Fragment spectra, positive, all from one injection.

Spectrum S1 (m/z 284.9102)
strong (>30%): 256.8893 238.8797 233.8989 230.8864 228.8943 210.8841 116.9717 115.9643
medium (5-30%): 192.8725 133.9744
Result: Reads as inorganic or metal-containing ion. RT 10.2 min.

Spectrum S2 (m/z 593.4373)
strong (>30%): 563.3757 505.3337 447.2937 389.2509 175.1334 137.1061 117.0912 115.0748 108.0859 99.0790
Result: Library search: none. Formula: undetermined. RT 10.4 min.

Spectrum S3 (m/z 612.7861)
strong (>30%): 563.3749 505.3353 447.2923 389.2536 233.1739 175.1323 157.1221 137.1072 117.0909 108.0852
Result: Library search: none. Formula: undetermined. RT 10.7 min.

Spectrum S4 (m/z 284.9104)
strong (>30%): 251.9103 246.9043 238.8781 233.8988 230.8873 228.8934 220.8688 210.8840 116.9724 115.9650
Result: Reads as inorganic or metal-containing ion. RT 10.7 min.

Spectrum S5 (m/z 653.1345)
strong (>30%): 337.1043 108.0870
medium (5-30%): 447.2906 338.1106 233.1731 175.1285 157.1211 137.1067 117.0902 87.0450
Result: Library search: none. Formula: undetermined. Fragments with one fitting formula: 87.0450 C4H7O2+. RT 11.2 min.

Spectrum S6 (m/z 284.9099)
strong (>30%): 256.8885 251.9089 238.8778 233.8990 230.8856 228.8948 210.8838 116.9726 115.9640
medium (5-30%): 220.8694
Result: Reads as inorganic or metal-containing ion. RT 11.2 min.

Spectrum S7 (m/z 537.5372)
strong (>30%): 282.2790 [C18H36NO+]
medium (5-30%): 535.3250 489.8074 426.7958 381.7991 336.8036 318.7929 299.3053 [C18H39N2O+] 283.2835 281.2936 [C18H37N2+]
Result: Tentatively N-[2-(hexadecanoylamino)ethyl]hexadecanamide, CCCCCCCCCCCCCCCC(=O)NCCNC(=O)CCCCCCCCCCCCCCC or a related isomer (C34H68N2O2, [M+H]+). RT 11.3 min.
Chance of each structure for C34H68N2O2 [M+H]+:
- N-[2-(hexadecanoylamino)ethyl]hexadecanamide, CCCCCCCCCCCCCCCC(=O)NCCNC(=O)CCCCCCCCCCCCCCC (0.65)
- something else (0.35)

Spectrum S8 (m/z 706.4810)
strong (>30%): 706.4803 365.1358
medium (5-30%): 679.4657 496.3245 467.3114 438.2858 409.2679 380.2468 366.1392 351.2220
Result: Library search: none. Tentative formulas, best first: C40H69NO7P+ (91% of fragment height). Mass differences fit HCN to 679.4657. RT 11.6 min.

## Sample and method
Species: Homo sapiens
MS platform: maXis
Preparation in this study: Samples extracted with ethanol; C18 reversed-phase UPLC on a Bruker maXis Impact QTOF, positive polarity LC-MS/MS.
Method: C18 RP-UPLC maXis Impact positive mode
Clinical group: healthy late preterm infant
Material: skin swab
Accession: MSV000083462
